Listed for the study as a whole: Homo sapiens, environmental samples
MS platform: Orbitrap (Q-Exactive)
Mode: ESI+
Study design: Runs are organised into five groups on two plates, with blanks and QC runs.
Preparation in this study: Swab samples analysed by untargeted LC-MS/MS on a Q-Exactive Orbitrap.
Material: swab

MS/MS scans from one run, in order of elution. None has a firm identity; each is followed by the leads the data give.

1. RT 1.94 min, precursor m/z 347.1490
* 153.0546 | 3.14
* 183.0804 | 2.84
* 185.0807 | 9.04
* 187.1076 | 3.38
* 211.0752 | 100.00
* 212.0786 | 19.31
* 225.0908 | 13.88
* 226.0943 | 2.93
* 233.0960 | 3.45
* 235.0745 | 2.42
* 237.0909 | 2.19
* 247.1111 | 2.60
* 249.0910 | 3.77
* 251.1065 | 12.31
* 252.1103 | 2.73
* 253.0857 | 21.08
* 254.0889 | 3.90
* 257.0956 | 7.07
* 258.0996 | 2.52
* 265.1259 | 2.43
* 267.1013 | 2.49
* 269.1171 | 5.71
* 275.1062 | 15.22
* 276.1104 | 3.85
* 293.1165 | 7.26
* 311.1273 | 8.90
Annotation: [M+H]+ of C19H22O6; a weak lead is Oc1ccc2cc1-c1cc(ccc1O)CC(O)C(O)CC(O)C(O)C2 or something close to it.
Peak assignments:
185.0807 = C9H13O4+ loss of C10H10O2
211.0752 = C14H11O2+ loss of C5H12O4
225.0908 = C15H13O2+ loss of C4H10O4
251.1065 = C17H15O2+ loss of C2H8O4
253.0857 = C16H13O3+ loss of C3H10O3
257.0956 = C19H13O+ loss of H10O5
269.1171 = C17H17O3+ loss of C2H6O3
275.1062 = C19H15O2+ loss of H8O4
293.1165 = C19H17O3+ loss of 3 H2O
311.1273 = C19H19O4+ loss of 2 H2O
Structure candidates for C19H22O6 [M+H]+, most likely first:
Oc1ccc2cc1-c1cc(ccc1O)CC(O)C(O)CC(O)C(O)C2 (35%)
Oc1ccc2cc1-c1cc(ccc1O)CC(O)C(O)C(O)CC(O)C2 (11%)
not listed (54%)

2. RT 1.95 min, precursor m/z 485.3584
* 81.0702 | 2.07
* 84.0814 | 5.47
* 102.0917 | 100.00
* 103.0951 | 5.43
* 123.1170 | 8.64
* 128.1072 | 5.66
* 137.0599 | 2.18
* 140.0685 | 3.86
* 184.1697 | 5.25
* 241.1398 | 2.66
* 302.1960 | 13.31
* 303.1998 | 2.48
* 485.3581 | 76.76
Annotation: [M+H]+ of C26H48N2O6, probably CC1(C)CC(OC(=O)CCC(=O)OC2CC(C)(C)N(CCO)C(C)(C)C2)CC(C)(C)N1CCO. Likely class: Piperidines.
Peak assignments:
84.0814 = C5H10N+ tetrahydropyridinium (piperidine type)
102.0917 = C5H12NO+
123.1170 = C9H15+
128.1072 = C7H14NO+
184.1697 = C11H22NO+ from *C1CC(C)(C)N(CCO)C(C)(C)C1
302.1960 = C15H28NO5+ from *OC(=O)CCC(=O)OC1CC(C)(C)N(CCO)C(C)(C)C1
485.3581 = C26H49N2O6+ precursor
Structure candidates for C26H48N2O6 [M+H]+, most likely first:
CC1(C)CC(OC(=O)CCC(=O)OC2CC(C)(C)N(CCO)C(C)(C)C2)CC(C)(C)N1CCO (72%)
CCON1C(C)(C)CC(OC(=O)CCC(=O)OC2CC(C)(C)N(OCC)C(C)(C)C2)CC1(C)C (4%)
not listed (24%)

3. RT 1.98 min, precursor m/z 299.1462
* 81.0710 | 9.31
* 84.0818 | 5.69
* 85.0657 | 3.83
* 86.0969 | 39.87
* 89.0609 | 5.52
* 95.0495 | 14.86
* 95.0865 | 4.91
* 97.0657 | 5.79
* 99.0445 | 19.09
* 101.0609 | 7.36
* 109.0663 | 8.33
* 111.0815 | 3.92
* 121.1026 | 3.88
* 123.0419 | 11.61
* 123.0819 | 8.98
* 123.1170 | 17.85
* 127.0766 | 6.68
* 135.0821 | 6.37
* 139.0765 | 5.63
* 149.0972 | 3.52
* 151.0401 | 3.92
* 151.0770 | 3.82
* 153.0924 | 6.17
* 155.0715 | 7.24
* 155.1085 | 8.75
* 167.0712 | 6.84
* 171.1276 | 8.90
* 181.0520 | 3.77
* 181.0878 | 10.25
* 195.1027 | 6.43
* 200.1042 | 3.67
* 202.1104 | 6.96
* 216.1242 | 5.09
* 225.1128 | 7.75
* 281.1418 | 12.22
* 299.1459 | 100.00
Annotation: Fragments with one fitting formula: 123.1170 C9H15+, 99.0445 C5H7O2+, 95.0495 C6H7O+, 86.0969 C5H12N+.

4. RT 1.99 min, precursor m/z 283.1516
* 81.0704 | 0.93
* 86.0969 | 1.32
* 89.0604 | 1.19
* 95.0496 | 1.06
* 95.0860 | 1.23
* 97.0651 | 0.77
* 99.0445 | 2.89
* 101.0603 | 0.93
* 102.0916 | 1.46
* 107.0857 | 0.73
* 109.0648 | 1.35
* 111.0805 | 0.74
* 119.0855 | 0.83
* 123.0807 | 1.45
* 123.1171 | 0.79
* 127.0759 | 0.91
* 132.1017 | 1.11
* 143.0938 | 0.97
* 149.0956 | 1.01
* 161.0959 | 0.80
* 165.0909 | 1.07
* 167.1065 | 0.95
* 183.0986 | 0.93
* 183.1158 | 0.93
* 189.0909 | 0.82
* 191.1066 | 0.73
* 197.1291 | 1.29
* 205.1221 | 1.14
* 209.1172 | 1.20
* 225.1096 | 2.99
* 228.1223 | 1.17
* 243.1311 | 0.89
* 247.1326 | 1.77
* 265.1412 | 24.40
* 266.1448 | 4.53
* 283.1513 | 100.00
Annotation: Ion C13H24NaO5+, likely [M+Na]+ of C13H24O5; structure open. A better scan would help confirm this.
Peak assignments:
89.0604 = C4H9O2+ loss of C9H15NaO3
95.0496 = C6H7O+ loss of C7H17NaO4
95.0860 = C7H11+ loss of C6H13NaO5
99.0445 = C5H7O2+ loss of C8H17NaO3
109.0648 = C7H9O+ loss of C6H15NaO4
123.0807 = C8H11O+ loss of C5H13NaO4
149.0956 = C10H13O+ loss of C3H11NaO4
165.0909 = C10H13O2+ loss of C3H11NaO3
205.1221 = C13H17O2+ loss of H7NaO3
209.1172 = C12H17O3+ loss of CH7NaO2
225.1096 = C10H18NaO4+ loss of C3H6O
265.1412 = C13H22NaO4+ loss of H2O
283.1513 = C13H24NaO5+ precursor

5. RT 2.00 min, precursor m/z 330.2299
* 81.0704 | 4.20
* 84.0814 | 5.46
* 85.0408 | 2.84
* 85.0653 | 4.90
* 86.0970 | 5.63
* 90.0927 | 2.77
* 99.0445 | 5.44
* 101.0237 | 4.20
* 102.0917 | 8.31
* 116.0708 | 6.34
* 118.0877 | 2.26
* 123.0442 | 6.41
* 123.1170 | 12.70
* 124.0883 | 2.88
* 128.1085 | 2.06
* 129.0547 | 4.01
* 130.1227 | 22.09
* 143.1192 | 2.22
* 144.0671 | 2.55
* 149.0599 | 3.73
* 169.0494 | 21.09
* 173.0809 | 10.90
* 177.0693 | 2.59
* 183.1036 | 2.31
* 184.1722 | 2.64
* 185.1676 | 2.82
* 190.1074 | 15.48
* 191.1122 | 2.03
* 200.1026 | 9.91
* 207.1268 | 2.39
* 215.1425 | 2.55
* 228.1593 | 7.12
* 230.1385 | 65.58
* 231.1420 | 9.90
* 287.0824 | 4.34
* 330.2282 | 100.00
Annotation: Fragments with one fitting formula: 130.1227 C7H16NO+, 129.0547 C6H9O3+, 123.1170 C9H15+, 123.0442 C7H7O2+, 116.0708 C5H10NO2+, 102.0917 C5H12NO+, 101.0237 C4H5O3+, 99.0445 C5H7O2+, 86.0970 C5H12N+, 85.0653 C5H9O+, 84.0814 C5H10N+, 81.0704 C6H9+.

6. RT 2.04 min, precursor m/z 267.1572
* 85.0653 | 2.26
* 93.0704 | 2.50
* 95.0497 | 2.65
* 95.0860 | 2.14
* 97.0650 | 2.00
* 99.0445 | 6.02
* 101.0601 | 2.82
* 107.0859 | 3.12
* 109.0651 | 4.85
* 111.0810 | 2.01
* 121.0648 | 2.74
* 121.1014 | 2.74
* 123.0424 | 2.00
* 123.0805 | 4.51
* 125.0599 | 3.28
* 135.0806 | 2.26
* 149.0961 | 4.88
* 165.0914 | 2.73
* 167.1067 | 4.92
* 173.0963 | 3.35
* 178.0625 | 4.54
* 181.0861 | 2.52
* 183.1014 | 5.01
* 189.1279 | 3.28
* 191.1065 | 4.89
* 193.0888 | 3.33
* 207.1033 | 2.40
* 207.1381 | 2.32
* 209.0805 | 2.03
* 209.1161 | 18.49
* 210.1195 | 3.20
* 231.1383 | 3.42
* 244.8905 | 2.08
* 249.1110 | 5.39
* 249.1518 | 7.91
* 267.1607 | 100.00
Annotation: Fragments with one fitting formula: 149.0961 C10H13O+, 123.0805 C8H11O+, 121.0648 C8H9O+, 111.0810 C7H11O+, 101.0601 C5H9O2+, 99.0445 C5H7O2+, 97.0650 C6H9O+, 95.0860 C7H11+, 85.0653 C5H9O+.

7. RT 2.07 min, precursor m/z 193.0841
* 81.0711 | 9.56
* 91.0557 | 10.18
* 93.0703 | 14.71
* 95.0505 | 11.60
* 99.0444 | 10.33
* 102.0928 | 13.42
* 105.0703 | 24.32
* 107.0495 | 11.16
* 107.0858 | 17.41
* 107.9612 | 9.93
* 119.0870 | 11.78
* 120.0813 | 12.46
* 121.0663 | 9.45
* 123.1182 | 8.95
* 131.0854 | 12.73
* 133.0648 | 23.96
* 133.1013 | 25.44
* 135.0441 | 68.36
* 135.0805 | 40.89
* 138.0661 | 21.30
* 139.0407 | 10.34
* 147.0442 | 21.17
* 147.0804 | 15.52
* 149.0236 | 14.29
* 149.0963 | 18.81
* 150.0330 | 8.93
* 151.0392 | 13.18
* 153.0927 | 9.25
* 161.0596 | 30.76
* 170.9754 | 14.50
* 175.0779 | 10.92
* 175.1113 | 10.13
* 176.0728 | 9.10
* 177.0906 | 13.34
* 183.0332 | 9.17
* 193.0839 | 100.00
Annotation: Fragments with one fitting formula: 149.0963 C10H13O+, 138.0661 C6H8N3O+, 135.0805 C9H11O+, 133.1013 C10H13+, 131.0854 C10H11+, 120.0813 C8H10N+, 107.0858 C8H11+, 99.0444 C5H7O2+, 93.0703 C7H9+.

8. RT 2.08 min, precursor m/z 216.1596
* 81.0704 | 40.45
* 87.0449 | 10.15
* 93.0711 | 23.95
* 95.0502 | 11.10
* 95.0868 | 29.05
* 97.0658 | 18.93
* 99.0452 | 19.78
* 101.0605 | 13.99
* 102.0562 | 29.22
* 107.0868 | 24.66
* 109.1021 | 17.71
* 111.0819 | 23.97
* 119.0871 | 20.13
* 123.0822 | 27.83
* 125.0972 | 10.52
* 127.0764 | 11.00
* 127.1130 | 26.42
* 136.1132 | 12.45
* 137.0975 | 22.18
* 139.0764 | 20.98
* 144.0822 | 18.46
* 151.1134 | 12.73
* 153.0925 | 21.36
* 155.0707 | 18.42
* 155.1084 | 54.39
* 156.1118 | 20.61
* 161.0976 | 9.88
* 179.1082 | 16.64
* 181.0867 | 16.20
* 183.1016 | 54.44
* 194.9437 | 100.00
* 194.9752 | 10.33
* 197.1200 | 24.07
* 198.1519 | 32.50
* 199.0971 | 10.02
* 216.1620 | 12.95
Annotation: The ion is C11H22NO3+. A better scan would help confirm this.

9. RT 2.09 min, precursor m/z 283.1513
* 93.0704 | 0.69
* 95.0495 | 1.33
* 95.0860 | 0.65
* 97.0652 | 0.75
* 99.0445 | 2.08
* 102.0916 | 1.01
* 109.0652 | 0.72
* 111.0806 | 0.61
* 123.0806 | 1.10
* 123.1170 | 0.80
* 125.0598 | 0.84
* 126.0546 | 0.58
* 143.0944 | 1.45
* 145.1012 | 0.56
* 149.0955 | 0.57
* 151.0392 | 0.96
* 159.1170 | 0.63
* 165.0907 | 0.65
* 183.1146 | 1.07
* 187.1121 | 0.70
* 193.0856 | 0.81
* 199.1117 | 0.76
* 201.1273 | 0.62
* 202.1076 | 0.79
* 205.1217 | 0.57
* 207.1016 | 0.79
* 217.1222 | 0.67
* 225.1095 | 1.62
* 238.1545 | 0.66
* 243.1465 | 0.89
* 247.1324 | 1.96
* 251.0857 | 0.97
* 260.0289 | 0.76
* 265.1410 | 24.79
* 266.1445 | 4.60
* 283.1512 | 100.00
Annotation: Ion C13H24NaO5+, likely [M+Na]+ of C13H24O5; structure open.
Peak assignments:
95.0495 = C6H7O+ loss of C7H17NaO4
99.0445 = C5H7O2+ loss of C8H17NaO3
123.0806 = C8H11O+ loss of C5H13NaO4
225.1095 = C10H18NaO4+ loss of C3H6O
265.1410 = C13H22NaO4+ loss of H2O
283.1512 = C13H24NaO5+ precursor

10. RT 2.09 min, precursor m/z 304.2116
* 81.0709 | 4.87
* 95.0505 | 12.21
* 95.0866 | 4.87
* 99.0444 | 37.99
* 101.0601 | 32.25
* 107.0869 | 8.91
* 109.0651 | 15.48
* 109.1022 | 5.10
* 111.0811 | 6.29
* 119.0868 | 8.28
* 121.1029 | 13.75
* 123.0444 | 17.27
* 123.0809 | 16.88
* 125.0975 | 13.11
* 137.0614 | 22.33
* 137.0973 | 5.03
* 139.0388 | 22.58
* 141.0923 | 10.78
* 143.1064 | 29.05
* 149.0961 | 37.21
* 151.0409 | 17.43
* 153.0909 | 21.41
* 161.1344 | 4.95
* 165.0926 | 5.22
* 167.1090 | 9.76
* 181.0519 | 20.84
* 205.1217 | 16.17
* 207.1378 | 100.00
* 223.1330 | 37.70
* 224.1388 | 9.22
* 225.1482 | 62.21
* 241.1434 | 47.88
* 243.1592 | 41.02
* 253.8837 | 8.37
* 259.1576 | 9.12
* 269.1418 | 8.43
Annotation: Ion C15H30NO5+, likely [M+NH4]+ of C15H26O5; structure open. A better scan would help confirm this.
Peak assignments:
81.0709 = C6H9+
95.0866 = C7H11+
99.0444 = C5H7O2+
101.0601 = C5H9O2+
109.0651 = C7H9O+ loss of C8H21NO4
109.1022 = C8H13+ loss of C7H17NO5
111.0811 = C7H11O+ loss of C8H19NO4
123.0444 = C7H7O2+ loss of C8H23NO3
123.0809 = C8H11O+ loss of C7H19NO4
139.0388 = C7H7O3+ loss of C8H23NO2
143.1064 = C8H15O2+ loss of C7H15NO3
149.0961 = C10H13O+ loss of C5H17NO4
153.0909 = C9H13O2+ loss of C6H17NO3
205.1217 = C13H17O2+ loss of C2H13NO3
207.1378 = C13H19O2+ loss of C2H11NO3
223.1330 = C13H19O3+ loss of C2H11NO2
225.1482 = C13H21O3+ loss of C2H9NO2
241.1434 = C13H21O4+ loss of C2H9NO
243.1592 = C13H23O4+ loss of C2H7NO

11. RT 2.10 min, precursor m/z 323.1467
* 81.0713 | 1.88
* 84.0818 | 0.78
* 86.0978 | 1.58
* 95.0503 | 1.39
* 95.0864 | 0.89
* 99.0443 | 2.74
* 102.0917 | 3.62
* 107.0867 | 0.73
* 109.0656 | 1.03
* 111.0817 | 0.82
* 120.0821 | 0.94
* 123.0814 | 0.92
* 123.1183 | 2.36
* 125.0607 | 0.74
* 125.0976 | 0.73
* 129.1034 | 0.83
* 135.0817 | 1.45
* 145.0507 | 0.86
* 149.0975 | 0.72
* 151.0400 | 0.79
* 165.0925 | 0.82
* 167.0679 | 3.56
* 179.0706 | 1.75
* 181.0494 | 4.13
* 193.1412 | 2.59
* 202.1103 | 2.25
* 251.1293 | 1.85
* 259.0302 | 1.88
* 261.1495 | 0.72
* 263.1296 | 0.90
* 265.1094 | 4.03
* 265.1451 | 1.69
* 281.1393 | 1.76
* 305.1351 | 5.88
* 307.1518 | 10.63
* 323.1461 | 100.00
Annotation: Fragments with one fitting formula: 109.0656 C7H9O+, 102.0917 C5H12NO+, 99.0443 C5H7O2+, 95.0864 C7H11+.

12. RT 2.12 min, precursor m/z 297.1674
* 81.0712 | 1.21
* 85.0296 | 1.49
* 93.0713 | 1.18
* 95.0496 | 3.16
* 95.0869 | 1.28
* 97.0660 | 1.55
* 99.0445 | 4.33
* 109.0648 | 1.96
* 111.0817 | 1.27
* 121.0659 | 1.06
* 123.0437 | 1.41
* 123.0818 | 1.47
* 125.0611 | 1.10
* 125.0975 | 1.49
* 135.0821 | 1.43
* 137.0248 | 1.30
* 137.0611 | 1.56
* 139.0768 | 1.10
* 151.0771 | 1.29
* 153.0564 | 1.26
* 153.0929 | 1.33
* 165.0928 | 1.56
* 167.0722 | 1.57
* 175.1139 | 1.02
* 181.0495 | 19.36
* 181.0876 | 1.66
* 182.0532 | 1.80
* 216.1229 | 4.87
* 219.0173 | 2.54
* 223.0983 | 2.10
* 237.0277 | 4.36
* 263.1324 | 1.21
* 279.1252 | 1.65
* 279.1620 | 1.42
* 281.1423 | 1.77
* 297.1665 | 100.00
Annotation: Fragments with one fitting formula: 99.0445 C5H7O2+, 95.0496 C6H7O+.

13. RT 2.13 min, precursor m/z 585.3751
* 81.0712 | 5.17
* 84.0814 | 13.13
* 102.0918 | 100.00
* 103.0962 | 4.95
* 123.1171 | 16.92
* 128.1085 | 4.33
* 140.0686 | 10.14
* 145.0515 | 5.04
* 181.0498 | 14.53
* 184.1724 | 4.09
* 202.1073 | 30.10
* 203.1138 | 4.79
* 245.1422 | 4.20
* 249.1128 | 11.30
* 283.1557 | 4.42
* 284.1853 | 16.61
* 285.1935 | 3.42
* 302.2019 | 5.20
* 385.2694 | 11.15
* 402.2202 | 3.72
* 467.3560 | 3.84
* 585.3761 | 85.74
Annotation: Best ion formula, uncertain: C30H53N2O9+.
Peak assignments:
84.0814 = C5H10N+
102.0918 = C5H12NO+
123.1171 = C9H15+
181.0498 = C9H9O4+
202.1073 = C9H16NO4+
249.1128 = C14H17O4+
284.1853 = C15H26NO4+
385.2694 = C20H37N2O5+
585.3761 = C30H53N2O9+ precursor
Structure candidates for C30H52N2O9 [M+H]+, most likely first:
CC1(C)CC(OC(=O)CCC(=O)OC2CC(C)(C)N(CCOC(=O)CCC(=O)O)C(C)(C)C2)CC(C)(C)N1CCO (in silico) (10%)
not listed (90%)

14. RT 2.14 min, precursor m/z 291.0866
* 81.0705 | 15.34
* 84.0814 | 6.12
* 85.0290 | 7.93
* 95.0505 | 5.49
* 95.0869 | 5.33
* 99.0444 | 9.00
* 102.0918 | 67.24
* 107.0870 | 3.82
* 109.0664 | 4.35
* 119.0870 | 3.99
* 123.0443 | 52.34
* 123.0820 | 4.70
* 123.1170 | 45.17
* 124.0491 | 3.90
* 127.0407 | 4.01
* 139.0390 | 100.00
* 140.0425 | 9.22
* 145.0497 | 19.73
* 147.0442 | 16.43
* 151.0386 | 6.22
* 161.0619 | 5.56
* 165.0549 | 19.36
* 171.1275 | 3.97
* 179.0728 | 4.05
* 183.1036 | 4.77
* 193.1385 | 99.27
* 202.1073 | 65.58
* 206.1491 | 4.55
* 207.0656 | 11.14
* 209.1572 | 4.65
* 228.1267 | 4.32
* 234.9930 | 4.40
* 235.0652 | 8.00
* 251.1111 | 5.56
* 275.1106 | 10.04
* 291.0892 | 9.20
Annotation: epicatechin, Oc1cc(O)c2c(c1)OC(c1ccc(O)c(O)c1)C(O)C2 or a close isomer (C15H14O6, [M+H]+).

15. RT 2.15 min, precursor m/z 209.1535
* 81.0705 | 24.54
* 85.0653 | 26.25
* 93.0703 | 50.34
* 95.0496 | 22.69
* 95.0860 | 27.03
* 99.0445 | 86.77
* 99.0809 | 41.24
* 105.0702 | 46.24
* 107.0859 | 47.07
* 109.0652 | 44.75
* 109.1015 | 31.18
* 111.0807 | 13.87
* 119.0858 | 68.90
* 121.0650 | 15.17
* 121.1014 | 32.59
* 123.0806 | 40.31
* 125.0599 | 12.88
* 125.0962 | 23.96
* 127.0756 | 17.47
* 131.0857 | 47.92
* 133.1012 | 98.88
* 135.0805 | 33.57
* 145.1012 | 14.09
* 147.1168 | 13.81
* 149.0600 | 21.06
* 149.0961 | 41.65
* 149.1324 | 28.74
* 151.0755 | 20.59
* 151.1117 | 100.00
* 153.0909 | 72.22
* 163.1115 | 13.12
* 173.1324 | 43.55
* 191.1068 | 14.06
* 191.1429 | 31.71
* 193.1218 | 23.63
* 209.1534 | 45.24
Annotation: Losses from the precursor: H2O to 191.1429, 2 H2O to 173.1324, C4H8 to 153.0909, C2H4O2 to 149.1324. Fragments with one fitting formula: 151.1117 C10H15O+, 149.1324 C11H17+, 149.0961 C10H13O+, 147.1168 C11H15+, 135.0805 C9H11O+, 133.1012 C10H13+, 127.0756 C7H11O2+, 125.0962 C8H13O+, 125.0599 C7H9O2+, 123.0806 C8H11O+, 121.1014 C9H13+, 121.0650 C8H9O+, 119.0858 C9H11+, 111.0807 C7H11O+, 109.1015 C8H13+, 109.0652 C7H9O+, 107.0859 C8H11+, 105.0702 C8H9+, 99.0809 C6H11O+, 99.0445 C5H7O2+, 95.0860 C7H11+, 95.0496 C6H7O+, 93.0703 C7H9+, 85.0653 C5H9O+, 81.0705 C6H9+.
